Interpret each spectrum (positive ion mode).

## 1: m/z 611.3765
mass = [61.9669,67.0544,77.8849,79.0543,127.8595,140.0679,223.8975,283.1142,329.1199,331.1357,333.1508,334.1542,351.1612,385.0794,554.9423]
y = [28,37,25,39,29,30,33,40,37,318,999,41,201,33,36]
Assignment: Formula candidates: C31H56NaO10+ 0.51. Top candidate: [M+Na]+ of C31H56O10. Under C31H56NaO10+: main product ions: 351.1612 C13H28NaO9+, 333.1508 C13H26NaO8+, 331.1357 C13H24NaO8+, 283.1142 C12H20NaO6+. Elutes at 6.4 min.

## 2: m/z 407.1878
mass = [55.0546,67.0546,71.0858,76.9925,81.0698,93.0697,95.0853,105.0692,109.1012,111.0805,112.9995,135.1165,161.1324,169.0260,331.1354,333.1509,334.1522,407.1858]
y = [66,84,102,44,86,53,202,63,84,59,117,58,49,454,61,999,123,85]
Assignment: By mass alone: 135.1165 C10H15+, 111.0805 C7H11O+, 109.1012 C8H13+, 95.0853 C7H11+, 93.0697 C7H9+, 81.0698 C6H9+, 71.0858 C5H11+, 67.0546 C5H7+, 55.0546 C4H7+. Formula candidates: C16H32NaO10+ 0.37. Elutes at 7.0 min.

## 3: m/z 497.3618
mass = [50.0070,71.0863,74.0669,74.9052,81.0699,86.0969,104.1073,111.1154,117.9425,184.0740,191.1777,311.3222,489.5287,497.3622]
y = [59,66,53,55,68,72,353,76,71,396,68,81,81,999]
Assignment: By mass alone: 104.1073 C5H14NO+, 86.0969 C5H12N+, 81.0699 C6H9+. Possible markers: 104.1073 (choline). Elutes at 7.0 min.

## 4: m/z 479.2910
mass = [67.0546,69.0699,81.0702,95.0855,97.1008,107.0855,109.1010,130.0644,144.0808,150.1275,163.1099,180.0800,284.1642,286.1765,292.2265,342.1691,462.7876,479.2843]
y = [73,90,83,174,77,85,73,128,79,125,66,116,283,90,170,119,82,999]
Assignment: By mass alone: 150.1275 C10H16N+, 144.0808 C10H10N+, 109.1010 C8H13+, 107.0855 C8H11+, 97.1008 C7H13+, 95.0855 C7H11+, 81.0702 C6H9+, 69.0699 C5H9+, 67.0546 C5H7+. Elutes at 6.7 min.

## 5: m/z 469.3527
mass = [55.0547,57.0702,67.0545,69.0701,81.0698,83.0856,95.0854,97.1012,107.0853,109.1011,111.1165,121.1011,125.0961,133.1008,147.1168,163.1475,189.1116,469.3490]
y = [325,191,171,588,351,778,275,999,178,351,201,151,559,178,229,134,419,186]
assignment = ["C4H7+","C4H9+","C5H7+","C5H9+","C6H9+","C6H11+","C7H11+","C7H13+","C8H11+","C8H13+","C8H15+","C9H13+","C8H13O+","C10H13+","C11H15+","C12H19+","C9H17O4+","C27H49O6+ (precursor)"]
Assignment: Best ion formula, uncertain: C27H49O6+. Another ion of the same compound would help confirm this. Elutes at 6.8 min.

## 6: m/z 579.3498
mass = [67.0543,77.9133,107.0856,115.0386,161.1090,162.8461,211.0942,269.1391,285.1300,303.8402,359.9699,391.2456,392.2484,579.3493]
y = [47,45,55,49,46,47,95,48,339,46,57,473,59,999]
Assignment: By mass alone: 115.0386 C5H7O3+, 107.0856 C8H11+, 67.0543 C5H7+. Elutes at 6.5 min.

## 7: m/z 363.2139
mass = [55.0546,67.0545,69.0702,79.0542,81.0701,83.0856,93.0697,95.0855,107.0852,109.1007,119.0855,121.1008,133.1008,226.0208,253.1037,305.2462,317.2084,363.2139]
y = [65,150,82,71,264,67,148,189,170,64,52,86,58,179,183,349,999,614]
assignment = ["C4H7+","C5H7+","C5H9+","C6H7+","C6H9+","C6H11+","C7H9+","C7H11+","C8H11+","C8H13+","C9H11+","C9H13+","C10H13+","","C11H18NaO5+","","C18H30NaO3+","C19H32NaO5+ (precursor)"]
Assignment: Best ion formula, uncertain: C19H32NaO5+. Another ion of the same compound would help confirm this. Elutes at 6.4 min.

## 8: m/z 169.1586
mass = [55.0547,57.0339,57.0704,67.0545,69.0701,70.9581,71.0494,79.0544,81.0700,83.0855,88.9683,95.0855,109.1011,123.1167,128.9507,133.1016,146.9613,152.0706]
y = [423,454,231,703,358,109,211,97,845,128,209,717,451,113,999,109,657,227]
assignment = ["C4H7+","C3H5O+","C4H9+","C5H7+","C5H9+","","C4H7O+","C6H7+","C6H9+","C6H11+","","C7H11+","C8H13+","C9H15+","","","",""]
Assignment: C11H21O+; most likely C11H20O as [M+H]+. No structure assigned. Elutes at 6.9 min.
Structure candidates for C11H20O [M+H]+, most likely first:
- 18% 2-undecenal, CCCCCCCCC=CC=O
- 82% other

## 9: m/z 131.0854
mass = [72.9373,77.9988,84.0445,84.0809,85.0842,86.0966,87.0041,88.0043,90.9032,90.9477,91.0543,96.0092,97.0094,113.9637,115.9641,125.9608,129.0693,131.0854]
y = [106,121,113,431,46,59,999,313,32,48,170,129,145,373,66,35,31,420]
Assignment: By mass alone: 91.0543 C7H7+. Possible markers: 91.0543 (benzyl or tropylium). Elutes at 6.9 min.

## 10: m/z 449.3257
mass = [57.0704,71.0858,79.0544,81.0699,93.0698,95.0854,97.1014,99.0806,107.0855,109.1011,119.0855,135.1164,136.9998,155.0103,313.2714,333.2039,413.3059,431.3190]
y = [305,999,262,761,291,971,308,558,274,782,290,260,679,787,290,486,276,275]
assignment = ["C4H9+","C5H11+","C6H7+","C6H9+","C7H9+","C7H11+","C7H13+","C6H11O+","C8H11+","C8H13+","C9H11+","C10H15+","","","","","C27H41O3+",""]
Assignment: Best ion formula, uncertain: C27H45O5+. Elutes at 6.7 min.

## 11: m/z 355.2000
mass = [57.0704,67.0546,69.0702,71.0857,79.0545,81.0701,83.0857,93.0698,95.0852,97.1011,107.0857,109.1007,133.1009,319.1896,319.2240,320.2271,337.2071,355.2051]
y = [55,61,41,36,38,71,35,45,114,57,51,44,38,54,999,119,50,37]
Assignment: Neutral losses: HCl to 319.2240. By mass alone: 107.0857 C8H11+, 97.1011 C7H13+, 95.0852 C7H11+, 81.0701 C6H9+, 67.0546 C5H7+, 57.0704 C4H9+. Elutes at 6.7 min.

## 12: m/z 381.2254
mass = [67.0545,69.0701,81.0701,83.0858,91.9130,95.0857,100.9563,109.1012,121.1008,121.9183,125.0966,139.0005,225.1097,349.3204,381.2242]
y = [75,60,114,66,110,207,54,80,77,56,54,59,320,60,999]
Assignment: By mass alone: 125.0966 C8H13O+, 121.1008 C9H13+, 109.1012 C8H13+, 95.0857 C7H11+, 83.0858 C6H11+, 81.0701 C6H9+, 69.0701 C5H9+, 67.0545 C5H7+. Elutes at 6.4 min.

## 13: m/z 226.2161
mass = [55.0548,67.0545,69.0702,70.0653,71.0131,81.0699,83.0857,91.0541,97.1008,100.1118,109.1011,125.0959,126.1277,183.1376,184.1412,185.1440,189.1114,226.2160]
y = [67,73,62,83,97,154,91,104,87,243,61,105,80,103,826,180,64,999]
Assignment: Ion formula C14H28NO+; adduct and structure open. Elutes at 6.9 min.

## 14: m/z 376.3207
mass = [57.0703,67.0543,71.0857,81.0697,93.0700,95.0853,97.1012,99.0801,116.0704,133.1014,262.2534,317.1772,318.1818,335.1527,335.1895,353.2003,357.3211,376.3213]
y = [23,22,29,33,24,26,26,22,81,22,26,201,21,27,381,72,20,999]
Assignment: Best ion formula, uncertain: C24H42NO2+. Elutes at 6.3 min.

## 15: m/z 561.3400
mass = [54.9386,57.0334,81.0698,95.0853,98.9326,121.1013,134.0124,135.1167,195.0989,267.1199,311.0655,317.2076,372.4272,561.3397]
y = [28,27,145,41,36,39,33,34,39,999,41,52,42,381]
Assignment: By mass alone: 81.0698 C6H9+. Formula candidates: C30H50NaO8+ 0.23. Elutes at 6.7 min.

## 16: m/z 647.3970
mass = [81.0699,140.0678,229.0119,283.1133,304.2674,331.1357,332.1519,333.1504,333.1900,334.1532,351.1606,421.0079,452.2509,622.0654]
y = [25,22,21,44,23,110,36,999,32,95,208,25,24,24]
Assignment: No annotation. Elutes at 6.3 min.

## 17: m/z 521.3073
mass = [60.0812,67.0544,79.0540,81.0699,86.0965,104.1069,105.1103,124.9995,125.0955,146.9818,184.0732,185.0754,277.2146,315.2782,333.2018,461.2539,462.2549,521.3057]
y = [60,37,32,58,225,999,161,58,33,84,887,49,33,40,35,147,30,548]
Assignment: By mass alone: 104.1069 C5H14NO+, 86.0965 C5H12N+, 81.0699 C6H9+, 60.0812 C3H10N+. Possible markers: 104.1069 (choline). Elutes at 6.2 min.

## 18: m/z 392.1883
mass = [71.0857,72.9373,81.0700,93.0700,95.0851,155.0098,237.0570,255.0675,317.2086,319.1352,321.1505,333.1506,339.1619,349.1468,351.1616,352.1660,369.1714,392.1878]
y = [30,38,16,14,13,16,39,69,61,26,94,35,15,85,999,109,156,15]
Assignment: Formula candidates: C21H30NO4S+ 0.41. Elutes at 6.8 min.

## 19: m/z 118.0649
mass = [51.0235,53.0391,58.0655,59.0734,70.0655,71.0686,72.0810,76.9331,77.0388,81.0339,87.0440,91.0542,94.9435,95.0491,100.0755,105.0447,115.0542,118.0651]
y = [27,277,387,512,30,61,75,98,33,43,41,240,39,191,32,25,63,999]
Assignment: Ion formula C8H8N+; adduct and structure open. Elutes at 6.8 min.

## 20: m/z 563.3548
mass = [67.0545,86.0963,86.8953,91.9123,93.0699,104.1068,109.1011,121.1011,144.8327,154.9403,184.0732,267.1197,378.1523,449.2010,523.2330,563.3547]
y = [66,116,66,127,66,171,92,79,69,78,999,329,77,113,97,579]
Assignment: By mass alone: 121.1011 C9H13+, 109.1011 C8H13+, 104.1068 C5H14NO+, 93.0699 C7H9+, 86.0963 C5H12N+, 67.0545 C5H7+. Possible markers: 104.1068 (choline). Elutes at 6.4 min.

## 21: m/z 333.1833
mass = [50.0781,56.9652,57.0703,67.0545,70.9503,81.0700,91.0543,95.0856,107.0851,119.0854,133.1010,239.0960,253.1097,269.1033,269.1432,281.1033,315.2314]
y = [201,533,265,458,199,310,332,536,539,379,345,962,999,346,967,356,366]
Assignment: By mass alone: 133.1010 C10H13+, 119.0854 C9H11+, 107.0851 C8H11+, 95.0856 C7H11+, 91.0543 C7H7+, 81.0700 C6H9+, 67.0545 C5H7+, 57.0703 C4H9+. Possible markers: 91.0543 (benzyl or tropylium). Elutes at 6.5 min.

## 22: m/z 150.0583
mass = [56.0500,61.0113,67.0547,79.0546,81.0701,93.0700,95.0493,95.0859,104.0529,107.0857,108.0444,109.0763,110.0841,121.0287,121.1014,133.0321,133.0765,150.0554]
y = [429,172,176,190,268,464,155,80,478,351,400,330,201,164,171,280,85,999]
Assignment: Best ion formula, uncertain: C5H12NO2S+. A better scan would help confirm this. Elutes at 7.1 min.

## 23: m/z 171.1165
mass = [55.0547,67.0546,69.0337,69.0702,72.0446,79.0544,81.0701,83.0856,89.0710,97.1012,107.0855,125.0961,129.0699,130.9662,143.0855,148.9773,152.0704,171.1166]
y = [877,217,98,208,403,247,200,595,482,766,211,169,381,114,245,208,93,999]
assignment = ["C4H7+","C5H7+","","C5H9+","","C6H7+","C6H9+","C6H11+","","","C8H11+","","C10H9+","","C11H11+","","","C13H15+ (precursor)"]
Assignment: Best ion formula, uncertain: C13H15+. Elutes at 6.6 min.

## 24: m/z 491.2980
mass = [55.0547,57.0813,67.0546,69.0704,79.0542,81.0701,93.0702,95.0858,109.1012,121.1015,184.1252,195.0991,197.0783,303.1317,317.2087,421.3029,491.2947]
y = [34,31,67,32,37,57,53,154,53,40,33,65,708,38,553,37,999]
assignment = ["C4H7+","","C5H7+","C5H9+","C6H7+","C6H9+","C7H9+","C7H11+","C8H13+","C9H13+","","C9H16NaO3+","C8H14NaO4+","","C18H30NaO3+","","C26H44NaO7+ (precursor)"]
Assignment: Best ion formula, uncertain: C26H44NaO7+. Elutes at 6.6 min.

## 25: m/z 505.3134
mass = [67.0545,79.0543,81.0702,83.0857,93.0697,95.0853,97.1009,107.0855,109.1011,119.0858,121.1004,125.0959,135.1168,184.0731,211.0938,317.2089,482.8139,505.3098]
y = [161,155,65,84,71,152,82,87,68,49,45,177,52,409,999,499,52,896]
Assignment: By mass alone: 135.1168 C10H15+, 125.0959 C8H13O+, 109.1011 C8H13+, 107.0855 C8H11+, 97.1009 C7H13+, 95.0853 C7H11+, 93.0697 C7H9+, 83.0857 C6H11+, 81.0702 C6H9+, 79.0543 C6H7+, 67.0545 C5H7+. Formula candidates: C27H46NaO7+ 0.24. Elutes at 6.8 min.

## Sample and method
Source given for the study: C57BL/6N
Mass spectrometer: Q Exactive
Material: control food
Latitude and longitude as deposited: 42.06 N, 87.67 W
Time: necropsy
Method: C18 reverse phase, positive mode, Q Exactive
Extract: methanol-water (1:1)
Dataset: ONR Primary - Stool
Keywords: sleep, GNPS, ONR, Stool, Metabolomics
